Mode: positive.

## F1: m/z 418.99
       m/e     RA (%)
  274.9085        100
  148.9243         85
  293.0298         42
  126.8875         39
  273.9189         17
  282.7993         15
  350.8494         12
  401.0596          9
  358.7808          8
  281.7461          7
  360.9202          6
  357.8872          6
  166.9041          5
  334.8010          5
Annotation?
Reads as inorganic or metal-containing ion. tR 64.3 min.

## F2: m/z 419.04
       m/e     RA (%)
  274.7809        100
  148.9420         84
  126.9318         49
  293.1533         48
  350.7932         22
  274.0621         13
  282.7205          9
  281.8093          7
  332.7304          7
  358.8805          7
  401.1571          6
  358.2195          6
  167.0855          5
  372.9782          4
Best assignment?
Reads as inorganic or metal-containing ion. tR 60.8 min.

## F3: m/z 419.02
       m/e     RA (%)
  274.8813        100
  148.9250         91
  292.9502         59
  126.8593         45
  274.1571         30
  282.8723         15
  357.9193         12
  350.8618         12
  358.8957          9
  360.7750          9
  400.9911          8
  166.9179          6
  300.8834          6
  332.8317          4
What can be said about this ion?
Reads as inorganic or metal-containing ion. tR 61.5 min.

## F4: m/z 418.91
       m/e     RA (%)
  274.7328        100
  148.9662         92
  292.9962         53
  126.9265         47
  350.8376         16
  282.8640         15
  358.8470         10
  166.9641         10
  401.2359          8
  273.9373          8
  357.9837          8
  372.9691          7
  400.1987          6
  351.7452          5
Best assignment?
Reads as inorganic or metal-containing ion. tR 64.0 min.

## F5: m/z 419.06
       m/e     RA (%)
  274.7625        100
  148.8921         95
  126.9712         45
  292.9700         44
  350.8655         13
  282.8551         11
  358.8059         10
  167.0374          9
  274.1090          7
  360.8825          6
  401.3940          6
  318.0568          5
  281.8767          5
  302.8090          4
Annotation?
Reads as inorganic or metal-containing ion. tR 64.3 min.

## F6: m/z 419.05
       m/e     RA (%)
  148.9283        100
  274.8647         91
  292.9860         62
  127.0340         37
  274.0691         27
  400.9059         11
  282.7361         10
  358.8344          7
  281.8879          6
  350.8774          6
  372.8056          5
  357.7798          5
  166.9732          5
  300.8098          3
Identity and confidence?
Reads as inorganic or metal-containing ion. tR 64.6 min.

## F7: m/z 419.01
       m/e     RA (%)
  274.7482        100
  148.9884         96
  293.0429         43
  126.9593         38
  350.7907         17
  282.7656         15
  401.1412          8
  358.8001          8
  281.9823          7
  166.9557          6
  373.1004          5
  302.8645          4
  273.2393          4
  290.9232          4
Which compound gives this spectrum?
Reads as inorganic or metal-containing ion. tR 60.4 min.

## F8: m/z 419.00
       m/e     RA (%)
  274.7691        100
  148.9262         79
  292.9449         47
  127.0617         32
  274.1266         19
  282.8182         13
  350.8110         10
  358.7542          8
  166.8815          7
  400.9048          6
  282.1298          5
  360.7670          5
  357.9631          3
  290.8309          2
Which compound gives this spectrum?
Reads as inorganic or metal-containing ion. tR 63.1 min.

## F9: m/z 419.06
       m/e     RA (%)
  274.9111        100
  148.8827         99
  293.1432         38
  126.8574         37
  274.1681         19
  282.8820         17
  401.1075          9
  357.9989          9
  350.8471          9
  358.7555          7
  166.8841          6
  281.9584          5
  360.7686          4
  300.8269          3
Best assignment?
Reads as inorganic or metal-containing ion. tR 64.9 min.

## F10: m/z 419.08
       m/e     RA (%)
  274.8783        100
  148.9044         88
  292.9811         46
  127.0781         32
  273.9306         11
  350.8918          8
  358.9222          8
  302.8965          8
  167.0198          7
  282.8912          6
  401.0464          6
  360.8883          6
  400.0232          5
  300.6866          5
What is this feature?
Reads as inorganic or metal-containing ion. tR 63.8 min.

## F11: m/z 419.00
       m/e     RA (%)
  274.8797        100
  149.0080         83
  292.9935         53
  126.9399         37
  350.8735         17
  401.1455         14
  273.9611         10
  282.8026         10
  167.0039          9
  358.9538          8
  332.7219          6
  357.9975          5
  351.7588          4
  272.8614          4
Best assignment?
Reads as inorganic or metal-containing ion. tR 61.4 min.

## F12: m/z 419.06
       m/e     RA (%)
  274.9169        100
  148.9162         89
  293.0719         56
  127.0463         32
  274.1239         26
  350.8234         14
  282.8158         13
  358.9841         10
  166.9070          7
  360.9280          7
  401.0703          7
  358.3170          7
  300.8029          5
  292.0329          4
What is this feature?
Reads as inorganic or metal-containing ion. tR 61.9 min.

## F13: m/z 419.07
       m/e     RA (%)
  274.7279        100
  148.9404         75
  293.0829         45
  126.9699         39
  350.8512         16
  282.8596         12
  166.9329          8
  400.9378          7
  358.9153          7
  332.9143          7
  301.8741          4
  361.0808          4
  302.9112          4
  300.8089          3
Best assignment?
Reads as inorganic or metal-containing ion. tR 62.5 min.

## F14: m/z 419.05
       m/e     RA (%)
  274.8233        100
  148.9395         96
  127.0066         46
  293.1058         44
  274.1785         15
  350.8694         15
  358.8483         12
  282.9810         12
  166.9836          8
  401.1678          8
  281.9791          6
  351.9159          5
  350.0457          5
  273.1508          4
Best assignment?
Reads as inorganic or metal-containing ion. tR 62.1 min.

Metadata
Species: Picocystis sp.
MS platform: LTQ XL
Study design: Total lipid extracts of five marine eukaryotic phytoplankton cultures were profiled by intact polar lipid mass spectrometry in positive mode. The design compares lipid profiles across different phytoplankton species, with one Pelagomonas culture grown without iron.
Preparation in this study: Total lipid extracts of phytoplankton cultures analysed by LC-MS on an LTQ XL in positive ion mode.
Method: LTQ XL, positive mode
Strain: SENEW1
Extract: total lipid extract
Study: Eukaryotic marine phytoplankton cultures total lipid extracts positive mode
Repository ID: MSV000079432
